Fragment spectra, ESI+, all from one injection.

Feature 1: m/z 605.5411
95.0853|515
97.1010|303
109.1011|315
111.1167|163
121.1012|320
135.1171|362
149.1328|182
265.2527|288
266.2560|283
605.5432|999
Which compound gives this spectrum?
Ranked ion formulas (unconfirmed): C41H69N2O+ 0.11. Fragments with one fitting formula: 149.1328 C11H17+, 135.1171 C10H15+, 121.1012 C9H13+, 111.1167 C8H15+, 109.1011 C8H13+, 97.1010 C7H13+, 95.0853 C7H11+. Elutes at 48.5 min.

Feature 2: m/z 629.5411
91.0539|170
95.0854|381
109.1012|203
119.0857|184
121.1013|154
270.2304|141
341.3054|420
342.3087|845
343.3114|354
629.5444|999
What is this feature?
Fragments with one fitting formula: 121.1013 C9H13+, 119.0857 C9H11+, 109.1012 C8H13+, 95.0854 C7H11+, 91.0539 C7H7+. Often a marker: 91.0539 (benzyl or tropylium); isomers are possible. Elutes at 48.8 min.

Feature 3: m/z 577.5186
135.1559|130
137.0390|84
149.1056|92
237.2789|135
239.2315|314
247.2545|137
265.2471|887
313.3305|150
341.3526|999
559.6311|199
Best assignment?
Composition C37H69O4+; not identified further. This scan alone may not settle the call. Much of the strong signal is not assigned to this ion. Elutes at 49.1 min.

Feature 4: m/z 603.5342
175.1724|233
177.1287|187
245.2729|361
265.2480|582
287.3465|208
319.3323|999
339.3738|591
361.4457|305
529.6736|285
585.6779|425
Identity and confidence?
Best ion formula, uncertain: C39H71O4+. This scan alone may not settle the call. Much of the strong signal is not assigned to this ion. Elutes at 49.2 min.

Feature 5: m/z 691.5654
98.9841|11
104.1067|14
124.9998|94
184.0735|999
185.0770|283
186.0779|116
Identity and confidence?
Tentatively the lipid PE-Cer 36:1;O2 (C38H77N2O6P, [M+H]+). The selected precursor is its M+2 isotope peak. Elutes at 49.3 min.

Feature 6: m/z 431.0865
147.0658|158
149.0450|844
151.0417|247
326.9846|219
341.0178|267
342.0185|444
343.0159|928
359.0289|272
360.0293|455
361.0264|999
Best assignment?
Likely metal adduct ion. Elutes at 49.9 min.

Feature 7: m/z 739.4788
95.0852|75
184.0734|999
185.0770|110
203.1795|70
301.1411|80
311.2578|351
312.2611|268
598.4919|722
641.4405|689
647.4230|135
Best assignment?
Fragments with one fitting formula: 95.0852 C7H11+. Elutes at 50.5 min.

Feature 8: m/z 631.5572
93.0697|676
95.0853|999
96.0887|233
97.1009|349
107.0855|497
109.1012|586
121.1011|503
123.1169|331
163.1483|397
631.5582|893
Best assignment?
Ranked ion formulas (unconfirmed): C43H71N2O+ 0.30. Fragments with one fitting formula: 163.1483 C12H19+, 123.1169 C9H15+, 121.1011 C9H13+, 109.1012 C8H13+, 107.0855 C8H11+, 97.1009 C7H13+, 95.0853 C7H11+, 93.0697 C7H9+. Elutes at 50.6 min.

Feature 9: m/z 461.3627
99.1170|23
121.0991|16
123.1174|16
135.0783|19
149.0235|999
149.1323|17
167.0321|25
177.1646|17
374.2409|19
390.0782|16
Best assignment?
Tentatively 1-O-decyl 2-O-(9-methyldecyl) benzene-1,2-dicarboxylate, CCCCCCCCCCOC(=O)c1ccccc1C(=O)OCCCCCCCCC(C)C or a related isomer (C29H48O4, [M+H]+). Class: Benzene and substituted derivatives. Elutes at 50.7 min.
Ranked candidates for C29H48O4 [M+H]+: 1-O-decyl 2-O-undecyl benzene-1,2-dicarboxylate, CCCCCCCCCCCOC(=O)c1ccccc1C(=O)OCCCCCCCCCC: 25% | CCCCCCCCCCCCCCOC(=O)c1ccccc1C(=O)OC(C(C)C)C(C)C: 4% | 2-O-heptan-2-yl 1-O-tetradecyl benzene-1,2-dicarboxylate, CCCCCCCCCCCCCCOC(=O)c1ccccc1C(=O)OC(C)CCCCC: 3% | 1-O-decyl 2-O-(9-methyldecyl) benzene-1,2-dicarboxylate, CCCCCCCCCCOC(=O)c1ccccc1C(=O)OCCCCCCCCC(C)C: 3% | something else: 65%
Annotated peaks: m/z 149.0235 C8H5O3+

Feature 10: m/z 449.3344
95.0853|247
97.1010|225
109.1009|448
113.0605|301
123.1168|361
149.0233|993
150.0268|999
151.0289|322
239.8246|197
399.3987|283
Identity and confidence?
Fragments with one fitting formula: 123.1168 C9H15+, 113.0605 C6H9O2+, 109.1009 C8H13+, 97.1010 C7H13+, 95.0853 C7H11+. Elutes at 51.0 min.

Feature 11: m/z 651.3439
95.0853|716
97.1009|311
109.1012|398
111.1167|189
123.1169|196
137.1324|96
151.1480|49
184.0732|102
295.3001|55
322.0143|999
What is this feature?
Ranked ion formulas (unconfirmed): C30H56N2O9PS+ 0.20. Fragments with one fitting formula: 137.1324 C10H17+, 123.1169 C9H15+, 111.1167 C8H15+, 109.1012 C8H13+, 97.1009 C7H13+, 95.0853 C7H11+. Elutes at 51.3 min.

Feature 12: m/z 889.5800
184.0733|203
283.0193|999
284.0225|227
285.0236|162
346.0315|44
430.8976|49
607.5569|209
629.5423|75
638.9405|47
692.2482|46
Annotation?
Best ion formula, uncertain: C47H86O13P+. This ion alone may not settle the call. Elutes at 51.8 min.

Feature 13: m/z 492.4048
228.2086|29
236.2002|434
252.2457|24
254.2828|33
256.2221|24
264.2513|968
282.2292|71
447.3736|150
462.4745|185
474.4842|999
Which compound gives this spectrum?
Best ion formula, uncertain: C30H54NO4+. This ion alone may not settle the call. Much of the strong signal is not assigned to this ion. Elutes at 52.0 min.

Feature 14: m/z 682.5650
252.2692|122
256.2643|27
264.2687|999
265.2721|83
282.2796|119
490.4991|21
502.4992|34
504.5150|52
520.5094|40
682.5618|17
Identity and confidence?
Tentatively the lipid HexCer 34:1;O2 (C40H77NO8, [M+H-H2O]+). Elutes at 52.1 min.
Annotated peaks: m/z 252.2692 C17H34N+ | m/z 264.2687 C18H34N+ | m/z 282.2796 C18H36NO+ | m/z 504.5150 C34H66NO+ (C6H10O6 lost) | m/z 682.5618 precursor

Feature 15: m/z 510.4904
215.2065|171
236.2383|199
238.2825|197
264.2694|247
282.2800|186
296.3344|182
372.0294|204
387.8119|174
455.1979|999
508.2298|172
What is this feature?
Best ion formula, uncertain: C32H64NO3+. This scan alone may not settle the call. Elutes at 52.2 min.

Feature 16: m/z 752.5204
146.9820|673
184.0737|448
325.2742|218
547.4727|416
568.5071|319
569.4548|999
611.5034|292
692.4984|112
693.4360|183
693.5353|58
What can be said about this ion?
Best ion formula, uncertain: C40H76NNaO8P+. Elutes at 52.5 min.
Annotated peaks: m/z 146.9820 C2H5NaO4P+ | m/z 325.2742 C20H37O3+ | m/z 547.4727 C35H63O4+ | m/z 692.4984 C38H72NNaO6P+ (C2H4O2 lost)

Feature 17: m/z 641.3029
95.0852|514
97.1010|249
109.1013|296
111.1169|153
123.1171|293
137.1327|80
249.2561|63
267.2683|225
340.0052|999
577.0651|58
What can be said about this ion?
Fragments with one fitting formula: 137.1327 C10H17+, 123.1171 C9H15+, 111.1169 C8H15+, 109.1013 C8H13+, 97.1010 C7H13+, 95.0852 C7H11+. Elutes at 52.6 min.

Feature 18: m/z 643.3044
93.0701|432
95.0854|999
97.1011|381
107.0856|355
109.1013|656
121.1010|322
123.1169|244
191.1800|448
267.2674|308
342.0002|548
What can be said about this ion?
Fragments with one fitting formula: 123.1169 C9H15+, 121.1010 C9H13+, 109.1013 C8H13+, 107.0856 C8H11+, 97.1011 C7H13+, 95.0854 C7H11+, 93.0701 C7H9+. Elutes at 52.6 min.

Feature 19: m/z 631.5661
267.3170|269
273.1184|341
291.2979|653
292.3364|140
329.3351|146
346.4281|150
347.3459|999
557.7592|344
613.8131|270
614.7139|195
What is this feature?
Composition C41H75O4+; not identified further. This scan alone may not settle the call. Much of the strong signal is not assigned to this ion. Elutes at 52.7 min.

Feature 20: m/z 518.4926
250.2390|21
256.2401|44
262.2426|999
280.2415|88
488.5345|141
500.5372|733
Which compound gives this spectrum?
Composition C34H64NO2+; not identified further. This scan alone may not settle the call. Much of the strong signal is not assigned to this ion. Elutes at 52.9 min.

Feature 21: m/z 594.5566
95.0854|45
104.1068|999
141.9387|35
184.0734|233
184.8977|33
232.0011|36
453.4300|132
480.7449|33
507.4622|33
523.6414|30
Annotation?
Ranked ion formulas (unconfirmed): C36H72N3O3+ 0.13. Fragments with one fitting formula: 104.1068 C5H14NO+. Often a marker: 104.1068 (choline); isomers are possible. Elutes at 53.0 min.

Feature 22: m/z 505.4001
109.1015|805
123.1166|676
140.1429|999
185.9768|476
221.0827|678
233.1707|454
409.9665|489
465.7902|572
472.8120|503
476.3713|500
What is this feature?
Best ion formula, uncertain: C30H53N2O4+. Elutes at 54.3 min.

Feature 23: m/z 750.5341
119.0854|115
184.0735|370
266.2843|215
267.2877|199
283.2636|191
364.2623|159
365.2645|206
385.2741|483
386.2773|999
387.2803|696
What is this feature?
Fragments with one fitting formula: 119.0854 C9H11+. Elutes at 54.8 min.

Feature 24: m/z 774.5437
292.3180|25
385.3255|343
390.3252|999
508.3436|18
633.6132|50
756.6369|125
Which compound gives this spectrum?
Tentatively the lipid PE 40:6 (C45H78NO8P, [M+H-H2O]+). Elutes at 55.1 min.

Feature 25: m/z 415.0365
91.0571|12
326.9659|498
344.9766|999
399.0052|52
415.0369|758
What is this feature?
Likely inorganic or metal-containing ion. Elutes at 55.2 min.

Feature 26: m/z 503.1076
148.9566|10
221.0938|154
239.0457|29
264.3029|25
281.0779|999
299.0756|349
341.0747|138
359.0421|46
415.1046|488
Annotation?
Likely siloxane background ion. This scan alone may not settle the call. Elutes at 55.2 min.

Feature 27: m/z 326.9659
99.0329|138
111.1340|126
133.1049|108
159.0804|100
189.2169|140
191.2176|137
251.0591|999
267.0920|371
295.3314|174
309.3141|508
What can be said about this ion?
Likely inorganic or metal-containing ion. This scan alone may not settle the call. Elutes at 55.3 min.

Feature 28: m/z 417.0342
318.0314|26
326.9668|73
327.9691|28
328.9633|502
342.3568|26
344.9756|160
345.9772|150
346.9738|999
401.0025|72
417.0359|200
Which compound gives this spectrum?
Likely inorganic or metal-containing ion. Elutes at 55.3 min.

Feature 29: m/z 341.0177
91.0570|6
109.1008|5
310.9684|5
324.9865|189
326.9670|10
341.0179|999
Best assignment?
Ranked ion formulas (unconfirmed): C14H14ClN2O2S2+ 0.39. Elutes at 55.4 min.

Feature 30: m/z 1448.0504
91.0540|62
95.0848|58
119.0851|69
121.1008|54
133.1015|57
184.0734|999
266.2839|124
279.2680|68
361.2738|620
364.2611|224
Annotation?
Tentatively the lipid PE O-36:5 (C41H74NO7P, [2M+H]+). This ion alone may not settle the call. Elutes at 55.7 min.
Annotated peaks: m/z 91.0540 C7H7+ | m/z 95.0848 C7H11+ | m/z 119.0851 C9H11+ | m/z 121.1008 C9H13+ | m/z 133.1015 C10H13+ | m/z 184.0734 C5H15NO4P+ | m/z 266.2839 C18H36N+ | m/z 279.2680 C19H35O+ | m/z 361.2738 C23H37O3+ | m/z 364.2611 C18H39NO4P+

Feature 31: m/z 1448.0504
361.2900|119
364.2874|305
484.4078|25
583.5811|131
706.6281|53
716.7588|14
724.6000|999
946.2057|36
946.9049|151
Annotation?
Best ion formula, uncertain: C82H149N2O14P2+. This ion alone may not settle the call. Much of the strong signal is not assigned to this ion. Elutes at 55.7 min.

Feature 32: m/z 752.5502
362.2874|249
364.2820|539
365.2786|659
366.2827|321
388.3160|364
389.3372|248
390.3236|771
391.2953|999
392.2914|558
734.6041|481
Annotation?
Best ion formula, uncertain: C43H77NO7P+. The selected precursor is its M+2 isotope peak. Elutes at 55.9 min.

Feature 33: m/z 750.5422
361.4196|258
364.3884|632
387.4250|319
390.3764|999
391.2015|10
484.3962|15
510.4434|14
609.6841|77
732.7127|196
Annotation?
Composition C43H77NO7P+; not identified further. This scan alone may not settle the call. Much of the strong signal is not assigned to this ion. Elutes at 56.0 min.

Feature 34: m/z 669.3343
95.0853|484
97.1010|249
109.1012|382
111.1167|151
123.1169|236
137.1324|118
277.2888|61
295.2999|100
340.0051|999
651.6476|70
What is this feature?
Fragments with one fitting formula: 137.1324 C10H17+, 123.1169 C9H15+, 111.1167 C8H15+, 109.1012 C8H13+, 97.1010 C7H13+, 95.0853 C7H11+. Elutes at 56.2 min.

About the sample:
Source: Homo sapiens
Acquired on: LTQ Orbitrap Velos
Preparation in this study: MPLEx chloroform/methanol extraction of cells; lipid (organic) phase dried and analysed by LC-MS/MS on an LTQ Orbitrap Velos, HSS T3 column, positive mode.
Treatment: icMERS-CoV infection
Time: 24 h
Method: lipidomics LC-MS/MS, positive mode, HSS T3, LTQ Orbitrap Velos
Material: primary lung fibroblasts
Data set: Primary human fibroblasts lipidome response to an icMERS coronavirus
